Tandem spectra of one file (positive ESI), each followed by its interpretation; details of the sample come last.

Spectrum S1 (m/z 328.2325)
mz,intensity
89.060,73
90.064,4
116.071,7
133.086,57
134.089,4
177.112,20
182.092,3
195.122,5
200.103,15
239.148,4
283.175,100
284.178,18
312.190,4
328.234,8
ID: [M+NH4]+ of C14H30O7; best candidate, uncertain: CCOCCOCCOCCOCCOCCOCCO. Class: Organooxygen compounds. It comes off at 95 s.
Peak assignments: 89.060 C4H9O2+ | 133.086 C6H13O3+ | 177.112 C8H17O4+ | 195.122 C8H19O5+ | 239.148 C10H23O6+ (C4H11NO lost) | 283.175 C12H27O7+ (C2H7N lost) | 328.234 precursor
Chance of each structure for C14H30O7 [M+NH4]+: 0.61 CCOCCOCCOCCOCCOCCOCCO | 0.39 something else

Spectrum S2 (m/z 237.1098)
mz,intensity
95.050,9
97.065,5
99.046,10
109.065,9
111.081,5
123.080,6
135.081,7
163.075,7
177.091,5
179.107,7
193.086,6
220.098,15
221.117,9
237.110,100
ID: Best ion formula, uncertain: C11H18NaO4+. A better scan would help confirm this. It comes off at 97 s.

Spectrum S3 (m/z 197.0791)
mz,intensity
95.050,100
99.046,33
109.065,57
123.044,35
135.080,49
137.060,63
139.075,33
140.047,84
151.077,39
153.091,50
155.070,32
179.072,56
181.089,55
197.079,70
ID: Best ion formula, uncertain: C8H14NaO4+. A better scan would help confirm this. It comes off at 75 s.

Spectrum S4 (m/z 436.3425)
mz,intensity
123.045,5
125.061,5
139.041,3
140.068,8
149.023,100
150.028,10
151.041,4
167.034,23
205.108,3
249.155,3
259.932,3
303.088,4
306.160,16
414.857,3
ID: Best ion formula, uncertain: C26H46NO4+. A better scan would help confirm this. It comes off at 76 s.
Peak assignments: 123.045 C7H7O2+ | 149.023 C8H5O3+ | 167.034 C8H7O4+
Chance of each structure for C26H42O4 [M+NH4]+: 0.16 Dinonyl phthalate, CCCCCCCCCOC(=O)c1ccccc1C(=O)OCCCCCCCCC | 0.06 2-octadecoxycarbonylbenzoic acid, CCCCCCCCCCCCCCCCCCOC(=O)c1ccccc1C(=O)O | 0.04 2-(16-methylheptadecan-7-yloxycarbonyl)benzoic acid, CCCCCCC(CCCCCCCCC(C)C)OC(=O)c1ccccc1C(=O)O | 0.04 Octyl decyl phthalate, CCCCCCCCCCOC(=O)c1ccccc1C(=O)OCCCCCCCC | 0.03 2-(11-methylheptadecoxycarbonyl)benzoic acid, CCCCCCC(C)CCCCCCCCCCOC(=O)c1ccccc1C(=O)O | 0.67 something else

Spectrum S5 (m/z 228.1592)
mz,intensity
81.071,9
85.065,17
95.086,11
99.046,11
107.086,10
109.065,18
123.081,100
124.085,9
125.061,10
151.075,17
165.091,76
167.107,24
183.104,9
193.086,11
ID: C12H22NO3+; most likely C12H18O3 as [M+NH4]+. No structure assigned. It comes off at 85 s.
Peak assignments: 81.071 C6H9+ | 85.065 C5H9O+ | 95.086 C7H11+ | 107.086 C8H11+ | 109.065 C7H9O+ | 151.075 C9H11O2+ (C3H11NO lost) | 165.091 C10H13O2+ (C2H9NO lost) | 167.107 C10H15O2+ (C2H7NO lost)
Chance of each structure for C12H18O3 [M+NH4]+: 0.10 Jasmonic acid, CCC=CCC1C(=O)CCC1CC(=O)O | 0.90 something else

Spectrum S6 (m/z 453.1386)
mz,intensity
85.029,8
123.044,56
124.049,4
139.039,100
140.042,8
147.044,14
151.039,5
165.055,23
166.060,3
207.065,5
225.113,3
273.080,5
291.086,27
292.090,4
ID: Tentatively Catechin 7-O-glucopyranoside, OCC1OC(Oc2cc(O)c3c(c2)OC(c2ccc(O)c(O)c2)C(O)C3)C(O)C(O)C1O or a related isomer (C21H24O11, [M+H]+). It comes off at 90 s.
Peak assignments: 85.029 C4H5O2+ | 123.044 C7H7O2+ | 139.039 C7H7O3+ | 147.044 C9H7O2+ | 151.039 C8H7O3+ | 165.055 C9H9O3+ | 207.065 C11H11O4+ | 291.086 C15H15O6+
Chance of each structure for C21H24O11 [M+H]+: 0.50 Catechin 7-O-glucopyranoside, OCC1OC(Oc2cc(O)c3c(c2)OC(c2ccc(O)c(O)c2)C(O)C3)C(O)C(O)C1O | 0.17 Catechin-5-O-glucoside, OCC1OC(Oc2cc(O)cc3c2CC(O)C(c2ccc(O)c(O)c2)O3)C(O)C(O)C1O | 0.07 Catechin 4'-O-glucopyranoside, OCC1OC(Oc2ccc(C3Oc4cc(O)cc(O)c4CC3O)cc2O)C(O)C(O)C1O | 0.05 Catechin 3'-glucoside, OCC1OC(Oc2cc(C3Oc4cc(O)cc(O)c4CC3O)ccc2O)C(O)C(O)C1O | 0.21 something else

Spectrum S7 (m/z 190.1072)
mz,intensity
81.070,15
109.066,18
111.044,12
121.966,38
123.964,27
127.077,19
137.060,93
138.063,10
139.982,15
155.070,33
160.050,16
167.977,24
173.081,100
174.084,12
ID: C8H16NO4+; most likely C8H12O4 as [M+NH4]+. No structure assigned. A better scan would help confirm this. It comes off at 84 s.
Peak assignments: 81.070 C6H9+ | 111.044 C6H7O2+ (C2H9NO2 lost) | 137.060 C8H9O2+ (2 H2O + NH3 lost) | 155.070 C8H11O3+ (H2O + NH3 lost) | 173.081 C8H13O4+ (NH3 lost)

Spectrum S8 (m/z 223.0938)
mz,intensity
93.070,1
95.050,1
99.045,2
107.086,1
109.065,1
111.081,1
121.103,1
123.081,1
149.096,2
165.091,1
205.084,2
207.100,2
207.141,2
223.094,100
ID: C10H16NaO4+; most likely C10H16O4 as [M+Na]+. No structure assigned. It comes off at 95 s.
Peak assignments: 93.070 C7H9+ | 95.050 C6H7O+ | 99.045 C5H7O2+ | 107.086 C8H11+ | 109.065 C7H9O+ | 111.081 C7H11O+ | 165.091 C10H13O2+ (H3NaO2 lost) | 205.084 C10H14NaO3+ (H2O lost) | 223.094 precursor

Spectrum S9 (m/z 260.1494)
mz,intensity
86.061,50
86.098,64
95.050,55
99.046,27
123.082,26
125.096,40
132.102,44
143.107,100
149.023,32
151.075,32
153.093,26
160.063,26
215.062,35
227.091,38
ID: Composition C12H22NO5+; not identified further. A better scan would help confirm this. It comes off at 76 s.

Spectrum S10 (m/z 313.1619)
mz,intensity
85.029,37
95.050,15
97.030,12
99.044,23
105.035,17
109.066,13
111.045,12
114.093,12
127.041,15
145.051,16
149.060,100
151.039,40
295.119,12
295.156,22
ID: Low-mass fragments fit 99.044 C5H7O2+, 85.029 C4H5O2+. It comes off at 91 s.

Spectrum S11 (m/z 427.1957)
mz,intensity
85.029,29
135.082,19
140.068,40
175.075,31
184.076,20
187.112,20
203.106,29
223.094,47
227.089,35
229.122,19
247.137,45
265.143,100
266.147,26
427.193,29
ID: C21H31O9+; most likely C21H30O9 as [M+H]+. No structure assigned. Much of the strong signal is not assigned to this ion. It comes off at 95 s.

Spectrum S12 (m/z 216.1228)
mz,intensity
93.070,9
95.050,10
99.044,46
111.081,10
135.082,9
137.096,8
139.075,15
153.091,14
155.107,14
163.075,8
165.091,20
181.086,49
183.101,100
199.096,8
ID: Composition C10H18NO4+; not identified further. It comes off at 88 s.
Peak assignments: 93.070 C7H9+ | 95.050 C6H7O+ | 99.044 C5H7O2+ | 111.081 C7H11O+ | 137.096 C9H13O+ (CH5NO3 lost) | 139.075 C8H11O2+ (C2H7NO2 lost) | 153.091 C9H13O2+ (CH5NO2 lost) | 155.107 C9H15O2+ (CH3NO2 lost) | 163.075 C10H11O2+ (2 H2O + NH3 lost) | 181.086 C10H13O3+ (H2O + NH3 lost) | 199.096 C10H15O4+ (NH3 lost)

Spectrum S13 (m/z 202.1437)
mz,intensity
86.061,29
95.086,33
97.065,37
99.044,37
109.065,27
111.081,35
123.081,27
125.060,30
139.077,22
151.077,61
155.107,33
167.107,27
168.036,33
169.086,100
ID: Best ion formula, uncertain: C10H20NO3+. It comes off at 78 s.

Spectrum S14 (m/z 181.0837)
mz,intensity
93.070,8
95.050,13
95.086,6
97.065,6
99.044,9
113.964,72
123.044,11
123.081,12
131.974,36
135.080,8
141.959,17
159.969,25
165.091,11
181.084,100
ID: Composition C8H14NaO3+; not identified further. This ion alone may not settle the call. Much of the strong signal is not assigned to this ion. It comes off at 74 s.

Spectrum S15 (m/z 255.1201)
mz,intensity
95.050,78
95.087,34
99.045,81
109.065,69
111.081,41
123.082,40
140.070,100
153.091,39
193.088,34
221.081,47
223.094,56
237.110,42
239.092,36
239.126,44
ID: Losses from the precursor: H2O to 237.110, CH4O to 223.094. Low-mass fragments fit 111.081 C7H11O+, 99.045 C5H7O2+. It comes off at 84 s.

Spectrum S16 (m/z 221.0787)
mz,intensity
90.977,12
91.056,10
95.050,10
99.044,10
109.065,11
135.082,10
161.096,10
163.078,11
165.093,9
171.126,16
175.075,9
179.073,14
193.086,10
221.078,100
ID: Best ion formula, uncertain: C10H14NaO4+. A better scan would help confirm this. It comes off at 82 s.

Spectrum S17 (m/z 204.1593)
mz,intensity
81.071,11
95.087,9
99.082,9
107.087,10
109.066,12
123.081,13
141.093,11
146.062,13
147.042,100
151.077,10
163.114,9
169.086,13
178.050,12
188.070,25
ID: Best ion formula, uncertain: C10H22NO3+. Much of the strong signal is not assigned to this ion. It comes off at 86 s.

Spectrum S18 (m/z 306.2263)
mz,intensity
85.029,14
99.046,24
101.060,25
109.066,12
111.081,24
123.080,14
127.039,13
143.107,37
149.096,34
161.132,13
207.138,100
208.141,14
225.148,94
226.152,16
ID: Tentative formulas, best first: C15H32NO5+ (62% of fragment height). Low-mass fragments fit 161.132 C12H17+, 143.107 C8H15O2+, 101.060 C5H9O2+, 85.029 C4H5O2+. It comes off at 89 s.

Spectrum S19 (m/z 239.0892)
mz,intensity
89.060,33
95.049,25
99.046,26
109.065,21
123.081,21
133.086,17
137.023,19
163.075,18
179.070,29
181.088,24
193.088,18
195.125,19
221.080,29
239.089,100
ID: Losses from the precursor: H2O to 221.080. Low-mass fragments fit 133.086 C6H13O3+, 109.065 C7H9O+, 95.049 C6H7O+, 89.060 C4H9O2+. It comes off at 77 s.

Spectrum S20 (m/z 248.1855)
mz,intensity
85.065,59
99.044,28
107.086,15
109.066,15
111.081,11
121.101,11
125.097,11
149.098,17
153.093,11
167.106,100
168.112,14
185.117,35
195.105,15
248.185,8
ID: C12H26NO4+; most likely C12H22O4 as [M+NH4]+. No structure assigned. It comes off at 87 s.
Peak assignments: 85.065 C5H9O+ | 99.044 C5H7O2+ | 107.086 C8H11+ | 111.081 C7H11O+ | 167.106 C10H15O2+ (C2H11NO2 lost) | 185.117 C10H17O3+ (C2H9NO lost) | 248.185 precursor

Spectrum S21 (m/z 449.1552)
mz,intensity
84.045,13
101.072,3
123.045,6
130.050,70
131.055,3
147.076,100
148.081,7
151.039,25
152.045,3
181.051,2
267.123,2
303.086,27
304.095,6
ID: C21H25N2O9+; most likely C21H24N2O9 as [M+H]+. No structure assigned. It comes off at 78 s.
Peak assignments: 84.045 C4H6NO+ | 130.050 C5H8NO3+ | 147.076 C5H11N2O3+ | 151.039 C8H7O3+ | 303.086 C16H15O6+
Chance of each structure for C21H24N2O9 [M+H]+: 0.15 NC(=O)CCC(NCc1c(O)cc(O)c2c1OC(c1ccc(O)c(O)c1)C(O)C2)C(=O)O (in silico) | 0.85 something else

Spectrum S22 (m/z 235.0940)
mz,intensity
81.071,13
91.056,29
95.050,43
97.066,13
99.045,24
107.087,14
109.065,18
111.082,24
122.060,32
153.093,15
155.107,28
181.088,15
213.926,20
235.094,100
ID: Composition C11H16NaO4+; not identified further. This ion alone may not settle the call. It comes off at 84 s.

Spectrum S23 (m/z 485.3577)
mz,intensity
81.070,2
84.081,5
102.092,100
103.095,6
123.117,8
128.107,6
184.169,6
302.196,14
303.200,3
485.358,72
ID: [M+H]+ of C26H48N2O6, probably CC1(C)CC(OC(=O)CCC(=O)OC2CC(C)(C)N(CCO)C(C)(C)C2)CC(C)(C)N1CCO. Class: Piperidines. It comes off at 96 s.
Peak assignments: 84.081 C5H10N+ tetrahydropyridinium (piperidine type) | 102.092 C5H12NO+ | 123.117 C9H15+ | 128.107 C7H14NO+ | 184.169 C11H22NO+ (*C1CC(C)(C)N(CCO)C(C)(C)C1) | 302.196 C15H28NO5+ (*OC(=O)CCC(=O)OC1CC(C)(C)N(CCO)C(C)(C)C1) | 485.358 precursor
Chance of each structure for C26H48N2O6 [M+H]+: 0.72 CC1(C)CC(OC(=O)CCC(=O)OC2CC(C)(C)N(CCO)C(C)(C)C2)CC(C)(C)N1CCO | 0.04 CCON1C(C)(C)CC(OC(=O)CCC(=O)OC2CC(C)(C)N(OCC)C(C)(C)C2)CC1(C)C | 0.24 something else

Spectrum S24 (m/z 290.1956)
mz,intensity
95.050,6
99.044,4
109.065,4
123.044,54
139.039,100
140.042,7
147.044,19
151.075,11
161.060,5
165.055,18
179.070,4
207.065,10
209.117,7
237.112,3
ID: Unknown. It comes off at 86 s.

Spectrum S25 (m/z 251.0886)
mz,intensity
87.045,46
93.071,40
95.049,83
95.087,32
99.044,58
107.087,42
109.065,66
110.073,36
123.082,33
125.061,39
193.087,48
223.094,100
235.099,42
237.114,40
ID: Composition C11H16NaO5+; not identified further. This ion alone may not settle the call. It comes off at 81 s.

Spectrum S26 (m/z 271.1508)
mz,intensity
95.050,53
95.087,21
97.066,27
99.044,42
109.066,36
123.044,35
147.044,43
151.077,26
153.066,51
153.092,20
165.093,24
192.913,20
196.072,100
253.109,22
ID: Unknown. It comes off at 81 s.

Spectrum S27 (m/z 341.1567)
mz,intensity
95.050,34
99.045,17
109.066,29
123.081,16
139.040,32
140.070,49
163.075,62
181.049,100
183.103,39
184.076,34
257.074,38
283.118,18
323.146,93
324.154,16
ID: Losses from the precursor: H2O to 323.146. It comes off at 93 s.

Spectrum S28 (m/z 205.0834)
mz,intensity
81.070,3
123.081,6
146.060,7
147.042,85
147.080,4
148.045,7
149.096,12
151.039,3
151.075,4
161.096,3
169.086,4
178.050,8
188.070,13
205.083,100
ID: Best ion formula, uncertain: C10H14NaO3+. It comes off at 79 s.
Peak assignments: 147.042 C7H8NaO2+ (C3H6O lost) | 147.080 C10H11O+ (H3NaO2 lost) | 151.075 C9H11O2+ (CH3NaO lost) | 169.086 C9H13O3+ (CHNa lost) | 205.083 precursor

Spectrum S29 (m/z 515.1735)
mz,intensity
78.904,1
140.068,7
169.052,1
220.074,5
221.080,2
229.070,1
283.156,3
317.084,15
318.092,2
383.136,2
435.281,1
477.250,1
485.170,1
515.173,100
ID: Best ion formula, uncertain: C21H32NaO13+. A better scan would help confirm this. It comes off at 84 s.

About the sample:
Listed for the study as a whole: Homo sapiens, environmental samples
Acquired on: Orbitrap (Q-Exactive)
Preparation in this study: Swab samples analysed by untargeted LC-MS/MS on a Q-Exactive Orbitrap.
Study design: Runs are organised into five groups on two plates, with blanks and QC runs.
This injection: material: swab
